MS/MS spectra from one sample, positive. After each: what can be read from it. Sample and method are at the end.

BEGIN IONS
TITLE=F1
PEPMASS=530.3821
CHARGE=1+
219.0607 100
191.1787 68 C14H23+
89.0597 54
57.0705 47 C4H9+
90.9768 42
71.0859 39 C5H11+
158.9640 37
95.0854 34 C7H11+
73.0287 23 C3H5O2+
85.1014 20 C6H13+
81.0701 18 C6H9+
275.0861 18
83.0857 15 C6H11+
119.0861 14 C9H11+
64.9779 13
107.0855 12 C8H11+
227.1289 11 C12H19O4+
202.8083 11
END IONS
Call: Likely formula C32H48O5 ([M+NH4]+, ion C32H52NO5+). This scan alone may not settle the call. Retention 311 s.

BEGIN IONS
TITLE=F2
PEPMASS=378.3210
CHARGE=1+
57.0704 100 C4H9+
73.0287 60 C3H5O2+
156.1386 48 C9H18NO+
89.0597 31
184.8891 30
337.1050 23
71.0858 22 C5H11+
151.0968 20 C6H15O4+
95.0857 13 C7H11+
90.9767 13
100.0758 12
85.1013 10 C6H13+
242.8474 10
107.9669 10
179.0916 9 C7H15O5+
109.1011 9 C8H13+
338.1095 9
129.0187 5
END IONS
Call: Composition C20H44NO5+; not identified further. This scan alone may not settle the call. Retention 312 s.

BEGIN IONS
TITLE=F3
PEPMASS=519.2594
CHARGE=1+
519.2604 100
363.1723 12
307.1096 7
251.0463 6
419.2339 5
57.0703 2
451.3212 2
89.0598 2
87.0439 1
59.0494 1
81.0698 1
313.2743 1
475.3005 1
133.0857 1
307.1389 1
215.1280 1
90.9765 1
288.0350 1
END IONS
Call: Fragments with one fitting formula: 89.0598 C4H9O2+, 87.0439 C4H7O2+, 81.0698 C6H9+, 59.0494 C3H7O+, 57.0703 C4H9+. Retention 312 s.

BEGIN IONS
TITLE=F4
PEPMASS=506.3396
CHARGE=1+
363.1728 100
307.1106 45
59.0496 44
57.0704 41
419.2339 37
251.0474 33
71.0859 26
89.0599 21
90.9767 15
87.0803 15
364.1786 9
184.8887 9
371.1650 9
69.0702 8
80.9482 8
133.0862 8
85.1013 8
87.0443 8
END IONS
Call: Formula candidates: C29H49NO4P+ (score 0.21, explains 86%). Fragments with one fitting formula: 133.0862 C6H13O3+, 89.0599 C4H9O2+, 87.0443 C4H7O2+, 85.1013 C6H13+, 71.0859 C5H11+, 69.0702 C5H9+, 59.0496 C3H7O+, 57.0704 C4H9+. Retention 312 s.

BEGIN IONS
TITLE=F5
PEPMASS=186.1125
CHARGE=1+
101.0598 100 C5H9O2+ (loss of C4H7NO)
186.1131 28 precursor
87.0441 28 C4H7O2+ (loss of C5H9NO)
117.9799 10
88.0217 8
116.9720 6
121.9663 6
60.0449 6 C2H6NO+
102.0626 5
119.9751 5
114.9562 5
123.0802 5
118.9676 4
57.0340 4
132.9665 4
115.9637 3
86.0601 3
141.0905 3
END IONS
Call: Best ion formula, uncertain: C9H16NO3+. Retention 312 s.

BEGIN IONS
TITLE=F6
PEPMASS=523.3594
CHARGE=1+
523.3615 100 precursor
184.8885 33
211.0949 28 C9H16NaO4+
89.0598 28
73.0652 25 C4H9O+
252.8761 21
71.0858 19 C5H11+
73.0287 19 C3H5O2+
57.0703 19 C4H9+
320.8645 10
81.0700 6 C6H9+
264.9454 6
313.2726 5 C19H37O3+
153.0918 5 C9H13O2+
78.1036 5
73.9081 5
87.0438 4 C4H7O2+
75.9412 4
END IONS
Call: Composition C28H52NaO7+; not identified further. This scan alone may not settle the call. Retention 314 s.

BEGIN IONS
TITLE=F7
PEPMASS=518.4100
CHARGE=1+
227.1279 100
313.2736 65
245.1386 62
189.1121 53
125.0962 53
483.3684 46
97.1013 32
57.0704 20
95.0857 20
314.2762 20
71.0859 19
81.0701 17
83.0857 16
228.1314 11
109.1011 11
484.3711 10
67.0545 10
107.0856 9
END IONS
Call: Fragments with one fitting formula: 125.0962 C8H13O+, 109.1011 C8H13+, 107.0856 C8H11+, 97.1013 C7H13+, 95.0857 C7H11+, 83.0857 C6H11+, 81.0701 C6H9+, 71.0859 C5H11+, 67.0545 C5H7+, 57.0704 C4H9+. Retention 315 s.

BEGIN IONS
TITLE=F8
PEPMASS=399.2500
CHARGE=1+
57.0704 100 C4H9+ (*CCCC)
199.0732 72 C6H16O5P+
83.0856 47 C6H11+
101.0960 45 C6H13O+ (*CCOCCCC)
311.2937 43
337.3100 39
299.1612 33 C12H28O6P+ (*OP(=O)(OCCOCCCC)OCCOCCCC)
95.0855 29 C7H11+
363.3259 28
71.0858 26 C5H11+
109.1009 25 C8H13+
81.0702 24 C6H9+
97.1012 22 C7H13+
55.0547 21 C4H7+
69.0704 13 C5H9+
123.1170 11 C9H15+
98.9841 11 H4O4P+
107.0854 10 C8H11+
END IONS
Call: [M+H]+ of C18H39O7P, probably Tri(butoxyethyl)phosphate, CCCCOCCOP(=O)(OCCOCCCC)OCCOCCCC. Retention 315 s.
Candidates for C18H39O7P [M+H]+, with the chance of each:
0.82 Tri(butoxyethyl)phosphate, CCCCOCCOP(=O)(OCCOCCCC)OCCOCCCC
0.18 something else

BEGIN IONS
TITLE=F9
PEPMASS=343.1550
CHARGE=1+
163.0756 100 C10H11O2+
105.0336 71 C7H5O+
80.9480 11
164.0792 10
325.3112 7
95.0854 5 C7H11+
106.0371 4
90.9766 4
81.0701 4 C6H9+
281.2474 4
89.0598 4
149.0601 4
109.1014 4
END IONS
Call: Tentatively Di(propylene glycol) dibenzoate, CC(COCC(C)OC(=O)c1ccccc1)OC(=O)c1ccccc1 (C20H22O5, [M+H]+). Retention 315 s.
Candidates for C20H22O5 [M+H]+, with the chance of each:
0.59 Di(propylene glycol) dibenzoate, CC(COCC(C)OC(=O)c1ccccc1)OC(=O)c1ccccc1
0.11 2-(2-benzoyloxypropoxy)propyl benzoate, CC(COC(=O)c1ccccc1)OCC(C)OC(=O)c1ccccc1
0.10 3-(3-benzoyloxypropoxy)propyl benzoate, O=C(OCCCOCCCOC(=O)c1ccccc1)c1ccccc1
0.09 2-(1-benzoyloxypropan-2-yloxy)propyl benzoate, CC(COC(=O)c1ccccc1)OC(C)COC(=O)c1ccccc1
0.11 something else

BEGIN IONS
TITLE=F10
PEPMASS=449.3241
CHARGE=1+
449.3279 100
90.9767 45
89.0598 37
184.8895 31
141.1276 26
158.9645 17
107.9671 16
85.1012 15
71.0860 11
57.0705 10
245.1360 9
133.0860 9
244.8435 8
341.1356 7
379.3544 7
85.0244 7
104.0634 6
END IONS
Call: Fragments with one fitting formula: 141.1276 C9H17O+, 133.0860 C6H13O3+, 89.0598 C4H9O2+, 85.1012 C6H13+, 71.0860 C5H11+, 57.0705 C4H9+. Retention 316 s.

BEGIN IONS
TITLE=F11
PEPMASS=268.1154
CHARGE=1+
186.1126 100 C9H16NO3+ (loss of C2H3NaO2)
172.0970 69 C8H14NO3+ (loss of C3H5NaO2)
101.0598 57 C5H9O2+
87.0442 50 C4H7O2+
90.9767 26
268.1157 24 precursor
98.9842 12
187.1159 10
158.9641 8
173.1008 7
208.0952 6 C9H15NNaO3+ (loss of C2H4O2)
194.0781 6 C8H13NNaO3+ (loss of C3H6O2)
73.0286 4 C3H5O2+
102.0629 4
57.0339 3
83.0857 3
99.0439 3
END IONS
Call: Likely formula C11H19NO5 ([M+Na]+, ion C11H19NNaO5+). Likely class: Carboxylic acids and derivatives. Another ion of the same compound would help confirm this. Retention 317 s.

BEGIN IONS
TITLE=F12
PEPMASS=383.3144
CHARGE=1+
383.3169 100 precursor
95.0855 34 C7H11+
349.3102 33
87.0442 26 C4H7O2+
57.0704 13 C4H9+
109.1016 12 C8H13+
149.1320 10 C11H17+
121.1009 9 C9H13+
90.9769 9
81.0701 9 C6H9+
97.1014 9 C7H13+
59.0608 9
315.1890 8
85.0650 8 C5H9O+
93.0699 7 C7H9+
69.0700 7 C5H9+
71.0859 7 C5H11+
111.1170 7 C8H15+
END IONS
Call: Best ion formula, uncertain: C23H43O4+. Retention 317 s.

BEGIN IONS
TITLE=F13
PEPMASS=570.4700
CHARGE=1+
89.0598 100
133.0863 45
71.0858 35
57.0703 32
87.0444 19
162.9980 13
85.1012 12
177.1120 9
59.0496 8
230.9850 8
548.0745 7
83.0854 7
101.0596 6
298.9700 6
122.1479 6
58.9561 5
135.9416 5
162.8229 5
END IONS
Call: Fragments with one fitting formula: 133.0863 C6H13O3+, 89.0598 C4H9O2+, 87.0444 C4H7O2+, 85.1012 C6H13+, 83.0854 C6H11+, 71.0858 C5H11+, 59.0496 C3H7O+, 57.0703 C4H9+. Retention 318 s.

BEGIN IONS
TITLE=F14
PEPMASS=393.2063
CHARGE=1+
172.1156 100 C9H18NS+
116.0529 72 C5H10NS+
57.0704 54 C4H9+
204.0876 23 C9H18NS2+
59.9907 17 CH2NS+
89.0597 11
173.1200 10
195.1223 7
71.0858 7 C5H11+
149.0235 5
184.8888 4
133.0860 4
156.1388 4
89.0419 4
73.0286 4
117.0564 2
55.0548 2
95.0856 2
END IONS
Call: Likely formula C18H36N2OS3 ([M+H]+, ion C18H37N2OS3+). This scan alone may not settle the call. Retention 318 s.
Candidates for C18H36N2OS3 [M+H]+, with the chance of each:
0.13 CCCCN(CCCC)C(=O)SSC(=S)N(CCCC)CCCC (in silico)
0.87 something else

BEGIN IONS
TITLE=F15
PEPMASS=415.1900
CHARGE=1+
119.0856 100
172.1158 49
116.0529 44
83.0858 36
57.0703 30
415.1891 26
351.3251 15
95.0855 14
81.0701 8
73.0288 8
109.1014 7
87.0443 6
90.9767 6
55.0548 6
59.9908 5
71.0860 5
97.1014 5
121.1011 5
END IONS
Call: Formula candidates: C19H31N2O6S+ (score 0.37, explains 92%). Fragments with one fitting formula: 121.1011 C9H13+, 119.0856 C9H11+, 109.1014 C8H13+, 97.1014 C7H13+, 95.0855 C7H11+, 87.0443 C4H7O2+, 83.0858 C6H11+, 81.0701 C6H9+, 73.0288 C3H5O2+, 71.0860 C5H11+, 57.0703 C4H9+, 55.0548 C4H7+. Retention 318 s.

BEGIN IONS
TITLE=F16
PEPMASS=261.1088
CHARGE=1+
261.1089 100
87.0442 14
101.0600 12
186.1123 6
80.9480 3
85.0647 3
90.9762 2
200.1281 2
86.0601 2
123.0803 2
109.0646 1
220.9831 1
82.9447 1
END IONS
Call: Formula candidates: C10H17N2O6+ (score 0.37, explains 70%). Fragments with one fitting formula: 101.0600 C5H9O2+, 87.0442 C4H7O2+, 86.0601 C4H8NO+. Retention 319 s.

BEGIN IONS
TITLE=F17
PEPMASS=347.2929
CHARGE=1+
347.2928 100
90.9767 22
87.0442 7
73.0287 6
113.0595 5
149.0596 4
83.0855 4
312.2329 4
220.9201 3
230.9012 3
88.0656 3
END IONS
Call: Best ion formula, uncertain: C21H40NaO2+. Another ion of the same compound would help confirm this. Retention 319 s.

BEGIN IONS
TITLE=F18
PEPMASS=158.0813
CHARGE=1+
90.9767 100
73.0287 90 C3H5O2+ (loss of C4H7NO)
158.0816 58 precursor
86.0602 29 C4H8NO+ (loss of C3H4O2)
102.0914 23 C5H12NO+ (loss of C2O2)
87.0442 19 C4H7O2+ (loss of C3H5NO)
57.0704 5 C4H9+
112.0756 5 C6H10NO+ (loss of CH2O2)
100.0758 4
74.0321 3
97.0649 3
85.0762 2
103.0866 2
END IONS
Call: Best ion formula, uncertain: C7H12NO3+. Retention 319 s.

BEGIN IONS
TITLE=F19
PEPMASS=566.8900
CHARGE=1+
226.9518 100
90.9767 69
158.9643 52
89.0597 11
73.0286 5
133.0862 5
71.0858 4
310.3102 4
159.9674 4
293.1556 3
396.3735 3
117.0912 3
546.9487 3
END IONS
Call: Likely inorganic or metal-containing ion. Retention 320 s.

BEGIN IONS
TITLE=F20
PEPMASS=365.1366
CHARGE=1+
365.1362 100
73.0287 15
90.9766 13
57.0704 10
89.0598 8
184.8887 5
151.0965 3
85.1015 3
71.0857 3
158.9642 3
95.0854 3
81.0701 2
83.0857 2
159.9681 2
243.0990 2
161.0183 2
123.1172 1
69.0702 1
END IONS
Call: Fragments with one fitting formula: 123.1172 C9H15+, 95.0854 C7H11+, 89.0598 C4H9O2+, 85.1015 C6H13+, 83.0857 C6H11+, 81.0701 C6H9+, 73.0287 C3H5O2+, 71.0857 C5H11+, 69.0702 C5H9+, 57.0704 C4H9+. Retention 321 s.

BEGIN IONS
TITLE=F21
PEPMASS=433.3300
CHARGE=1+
433.3307 100 precursor
119.0858 48 C9H11+
90.9768 29
135.0806 23 C9H11O+
387.3240 21 C26H43O2+ (loss of CH2O2)
158.9642 11
162.9980 6
87.0443 6 C4H7O2+
107.0854 5 C8H11+
184.8894 4
109.1010 4 C8H13+
101.0598 4 C5H9O2+
262.0208 4
81.0701 4 C6H9+
120.0889 3
57.0704 3 C4H9+
64.9778 3
159.9678 3
END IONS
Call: Best ion formula, uncertain: C27H45O4+. This scan alone may not settle the call. Retention 321 s.

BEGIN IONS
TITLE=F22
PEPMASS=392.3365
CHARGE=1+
73.0288 100 C3H5O2+
172.1156 76
116.0529 51
57.0704 50 C4H9+
89.0598 41
149.0238 40
151.0963 31 C6H15O4+
71.0859 24 C5H11+
85.1013 18 C6H13+
184.8894 17
204.0873 17
133.0861 11
87.0443 11 C4H7O2+
179.0911 10 C7H15O5+
59.9905 8
150.0268 4
109.1012 3
347.3169 3
END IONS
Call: Likely formula C21H42O5 ([M+NH4]+, ion C21H46NO5+). Retention 322 s.
Candidates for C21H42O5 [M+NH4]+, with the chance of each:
0.17 CCCCCCCCCCCCCCOCCOCCOCCOC=O (in silico)
0.83 something else

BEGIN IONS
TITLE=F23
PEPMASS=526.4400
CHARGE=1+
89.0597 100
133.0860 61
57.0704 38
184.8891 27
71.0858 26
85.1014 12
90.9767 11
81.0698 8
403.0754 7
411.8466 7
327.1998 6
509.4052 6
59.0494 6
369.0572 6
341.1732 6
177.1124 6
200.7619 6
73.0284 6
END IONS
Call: Fragments with one fitting formula: 133.0860 C6H13O3+, 89.0597 C4H9O2+, 85.1014 C6H13+, 81.0698 C6H9+, 73.0284 C3H5O2+, 71.0858 C5H11+, 59.0494 C3H7O+, 57.0704 C4H9+. Retention 322 s.

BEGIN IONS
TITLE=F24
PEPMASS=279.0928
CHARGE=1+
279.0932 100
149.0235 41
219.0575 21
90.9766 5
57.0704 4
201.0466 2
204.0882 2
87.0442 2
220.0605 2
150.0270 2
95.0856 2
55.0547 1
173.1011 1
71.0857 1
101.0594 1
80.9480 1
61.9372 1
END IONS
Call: Composition C18H16OP+; not identified further. This scan alone may not settle the call. Retention 324 s.

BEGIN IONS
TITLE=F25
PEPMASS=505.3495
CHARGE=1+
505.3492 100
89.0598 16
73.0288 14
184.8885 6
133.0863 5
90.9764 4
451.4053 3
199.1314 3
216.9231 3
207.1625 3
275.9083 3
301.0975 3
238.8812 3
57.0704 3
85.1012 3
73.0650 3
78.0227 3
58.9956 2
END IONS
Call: Fragments with one fitting formula: 133.0863 C6H13O3+, 89.0598 C4H9O2+, 85.1012 C6H13+, 73.0650 C4H9O+, 73.0288 C3H5O2+, 57.0704 C4H9+. Retention 325 s.

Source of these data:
Organism or sample type: Homo sapiens
MS platform: Q Exactive
Study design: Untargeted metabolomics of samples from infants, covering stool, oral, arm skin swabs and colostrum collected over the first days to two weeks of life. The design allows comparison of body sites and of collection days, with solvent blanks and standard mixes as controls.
Extract: ethanol-water (9:1)
Time: day 1
Material: oral cavity swab
Method: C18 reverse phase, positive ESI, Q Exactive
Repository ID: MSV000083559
